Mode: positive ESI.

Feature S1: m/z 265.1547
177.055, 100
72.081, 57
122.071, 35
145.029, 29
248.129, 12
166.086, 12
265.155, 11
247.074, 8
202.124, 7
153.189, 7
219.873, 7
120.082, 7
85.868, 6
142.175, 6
[M+H]+ of C14H20N2O3, probably Feruloylputrescine, COc1cc(C=CC(=O)NCCCCN)ccc1O. Class: Cinnamic acids and derivatives. (p = 0.90). Retention time: 115 s.
Structure candidates for C14H20N2O3 [M+H]+, most likely first: Feruloylputrescine, COc1cc(C=CC(=O)NCCCCN)ccc1O (0.90); something else (0.10)
Fragment ions: m/z 265.155 precursor; m/z 248.129 C14H18NO3+ loss of NH3; m/z 177.055 C10H9O3+ feruloyl acylium; m/z 166.086 C9H12NO2+ loss of C5H9NO; m/z 145.029 C9H5O2+ loss of C5H16N2O; m/z 120.082 C8H10N+ loss of C6H11NO3; m/z 72.081 C4H10N+ loss of C10H11NO3

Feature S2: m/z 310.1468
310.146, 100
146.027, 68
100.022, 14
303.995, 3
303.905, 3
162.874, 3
Best ion formula, uncertain: C16H24NO3S+. (p = 0.59). Retention time: 116 s.
Structure candidates for C16H23NO3S [M+H]+, most likely first: CCC(C)(C)c1ccc(OCC2NC(C(=O)O)CS2)cc1 (0.25); Cc1ccc(C(C)(C)C)c(OCC2NC(C(=O)O)CS2)c1 (0.04); something else (0.71)
Fragment ions: m/z 310.146 precursor; m/z 146.027 C5H8NO2S+ loss of C11H16O; m/z 100.022 C4H6NS+

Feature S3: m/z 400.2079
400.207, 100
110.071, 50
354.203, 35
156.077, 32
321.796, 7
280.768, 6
Best ion formula, uncertain: C18H30N3O7+. This ion alone may not settle the call. (p = 0.63). Retention time: 116 s.
Fragment ions: m/z 400.207 precursor; m/z 354.203 C17H28N3O5+ loss of CH2O2; m/z 156.077 C6H10N3O2+; m/z 110.071 C5H8N3+

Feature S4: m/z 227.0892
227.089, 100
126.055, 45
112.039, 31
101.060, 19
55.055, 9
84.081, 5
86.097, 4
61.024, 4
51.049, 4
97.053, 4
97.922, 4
By mass alone: 101.060 C5H9O2+, 84.081 C5H10N+, 55.055 C4H7+. Retention time: 118 s.

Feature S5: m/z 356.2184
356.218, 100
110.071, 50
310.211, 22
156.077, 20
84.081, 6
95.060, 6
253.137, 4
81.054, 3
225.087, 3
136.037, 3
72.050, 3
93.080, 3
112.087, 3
Ion C17H30N3O5+, likely [M+H]+ of C17H29N3O5; structure open. (p = 0.84). Retention time: 119 s.
Fragment ions: m/z 356.218 precursor; m/z 310.211 C16H28N3O3+ loss of CH2O2; m/z 225.087 C10H13N2O4+ loss of C7H17NO; m/z 156.077 C6H10N3O2+; m/z 112.087 C5H10N3+; m/z 110.071 C5H8N3+; m/z 95.060 C5H7N2+; m/z 84.081 C5H10N+

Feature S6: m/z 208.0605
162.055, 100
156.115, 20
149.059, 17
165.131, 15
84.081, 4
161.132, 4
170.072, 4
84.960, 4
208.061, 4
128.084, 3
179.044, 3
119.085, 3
Ion C10H10NO4+, likely [M+H]+ of C10H9NO4; structure open. (p = 0.71). Retention time: 120 s.
Structure candidates for C10H9NO4 [M+H]+, most likely first: 2-(6-hydroxy-2-oxo-1,3-dihydroindol-3-yl)acetic acid, O=C(O)CC1C(=O)Nc2cc(O)ccc21 (0.05); 2-(5,6-dihydroxy-1H-indol-3-yl)acetic acid, O=C(O)Cc1c[nH]c2cc(O)c(O)cc12 (0.04); JS-1, O=C(O)C1Cc2cc(O)c(O)cc2C=N1 (0.03); something else (0.88)
Fragment ions: m/z 208.061 precursor; m/z 162.055 C9H8NO2+ loss of CH2O2; m/z 149.059 C9H9O2+ loss of CHNO2

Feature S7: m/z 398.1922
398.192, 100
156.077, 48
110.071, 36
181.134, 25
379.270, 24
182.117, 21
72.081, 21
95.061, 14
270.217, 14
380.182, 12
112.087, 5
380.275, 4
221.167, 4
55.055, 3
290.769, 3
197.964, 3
Ion C18H28N3O7+, likely [M+H]+ of C18H27N3O7; structure open. This scan alone may not settle the call. (p = 0.86). Retention time: 120 s.
Fragment ions: m/z 398.192 precursor; m/z 380.182 C18H26N3O6+ loss of H2O; m/z 182.117 C10H16NO2+; m/z 181.134 C10H17N2O+; m/z 156.077 C6H10N3O2+; m/z 112.087 C5H10N3+; m/z 110.071 C5H8N3+; m/z 95.061 C5H7N2+; m/z 72.081 C4H10N+; m/z 55.055 C4H7+

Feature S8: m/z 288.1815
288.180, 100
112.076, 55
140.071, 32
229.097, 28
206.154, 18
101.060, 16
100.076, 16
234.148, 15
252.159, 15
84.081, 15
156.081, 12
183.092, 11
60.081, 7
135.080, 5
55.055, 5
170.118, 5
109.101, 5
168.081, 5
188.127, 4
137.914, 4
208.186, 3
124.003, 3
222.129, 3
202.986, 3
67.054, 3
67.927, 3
Best ion formula, uncertain: C14H26NO5+. This scan alone may not settle the call. (p = 0.75). Retention time: 122 s.
Fragment ions: m/z 288.180 precursor; m/z 252.159 C14H22NO3+ loss of 2 H2O; m/z 234.148 C14H20NO2+ loss of 3 H2O; m/z 206.154 C13H20NO+ loss of CH6O4; m/z 188.127 C9H18NO3+ loss of C5H8O2; m/z 170.118 C9H16NO2+ loss of C5H10O3; m/z 156.081 C11H10N+ loss of C3H16O5; m/z 140.071 C7H10NO2+ loss of C7H16O3; m/z 135.080 C9H11O+ loss of C5H15NO4; m/z 112.076 C6H10NO+ loss of C8H16O4; m/z 109.101 C8H13+ loss of C6H13NO5; m/z 101.060 C5H9O2+ loss of C9H17NO3; m/z 100.076 C5H10NO+ loss of C9H16O4; m/z 84.081 C5H10N+; m/z 67.054 C5H7+; m/z 60.081 C3H10N+; m/z 55.055 C4H7+

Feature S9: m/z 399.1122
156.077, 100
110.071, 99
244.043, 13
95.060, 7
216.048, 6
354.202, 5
Ranked ion formulas (unconfirmed): C19H19N4O4S+ 0.34. By mass alone: 156.077 C6H10N3O2+, 110.071 C5H8N3+, 95.060 C5H7N2+. Often a marker: 110.071 (histidine immonium); isomers are possible. Retention time: 123 s.

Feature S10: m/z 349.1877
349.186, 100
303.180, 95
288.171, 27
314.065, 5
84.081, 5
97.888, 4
Ranked ion formulas (unconfirmed): C20H24F3N2+ 0.15. By mass alone: 84.081 C5H10N+. Retention time: 123 s.

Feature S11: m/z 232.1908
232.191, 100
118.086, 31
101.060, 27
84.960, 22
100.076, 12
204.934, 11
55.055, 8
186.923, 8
Best ion formula, uncertain: C12H26NO3+. (p = 0.58). Retention time: 124 s.
Fragment ions: m/z 232.191 precursor; m/z 118.086 C5H12NO2+ loss of C7H14O; m/z 101.060 C5H9O2+ loss of C7H17NO; m/z 100.076 C5H10NO+ loss of C7H16O2; m/z 55.055 C4H7+ loss of C8H19NO3

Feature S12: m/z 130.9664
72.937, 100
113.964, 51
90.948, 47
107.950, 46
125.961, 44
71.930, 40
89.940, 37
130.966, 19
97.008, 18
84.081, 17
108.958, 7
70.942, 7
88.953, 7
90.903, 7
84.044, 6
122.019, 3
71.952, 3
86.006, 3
Reads as inorganic or metal-containing ion. (p = 0.80). Retention time: 124 s.

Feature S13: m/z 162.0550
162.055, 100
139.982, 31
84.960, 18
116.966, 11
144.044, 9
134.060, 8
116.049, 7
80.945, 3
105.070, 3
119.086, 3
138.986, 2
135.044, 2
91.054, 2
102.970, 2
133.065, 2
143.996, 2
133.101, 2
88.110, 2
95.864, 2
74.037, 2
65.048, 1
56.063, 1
Ion formula C9H8NO2+; adduct and structure open. This scan alone may not settle the call. Retention time: 124 s.

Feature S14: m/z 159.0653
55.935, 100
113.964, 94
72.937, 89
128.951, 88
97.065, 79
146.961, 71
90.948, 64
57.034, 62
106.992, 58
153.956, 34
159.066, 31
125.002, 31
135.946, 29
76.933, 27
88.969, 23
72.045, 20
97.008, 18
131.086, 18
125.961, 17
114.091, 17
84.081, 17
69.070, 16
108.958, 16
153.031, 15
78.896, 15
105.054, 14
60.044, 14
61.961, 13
By mass alone: 105.054 C4H9O3+, 97.065 C6H9O+, 69.070 C5H9+, 57.034 C3H5O+. Retention time: 126 s.

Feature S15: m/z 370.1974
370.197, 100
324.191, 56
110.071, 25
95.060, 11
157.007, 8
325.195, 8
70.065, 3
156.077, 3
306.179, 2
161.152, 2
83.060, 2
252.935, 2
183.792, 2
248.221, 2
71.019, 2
Ion C17H28N3O6+, likely [M+H]+ of C17H27N3O6; structure open. (p = 0.87). Retention time: 126 s.
Structure candidates for C17H27N3O6 [M+H]+, most likely first: O=C(O)CCCCCCCCC(O)C(=O)NC(Cc1cnc[nH]1)C(=O)O (in silico) (0.09); O=C(O)CCCCCCCC(O)CC(=O)NC(Cc1cnc[nH]1)C(=O)O (in silico) (0.05); something else (0.86)
Fragment ions: m/z 370.197 precursor; m/z 324.191 C16H26N3O4+ loss of CH2O2; m/z 156.077 C6H10N3O2+; m/z 110.071 C5H8N3+; m/z 95.060 C5H7N2+; m/z 70.065 C4H8N+

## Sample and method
Species: Mus musculus
Instrument: Q Exactive
Method: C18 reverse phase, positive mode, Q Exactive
Treatment: BBS (control)
Time: surgery
Extract: methanol-water (1:1)
Strain: C57BL/6N
Material: stool
Latitude and longitude as deposited: 42.06 N, 87.67 W
Sleep: sleep deprivation
Data set: ONR Primary - Stool
Keywords: sleep, GNPS, ONR, Stool, Metabolomics
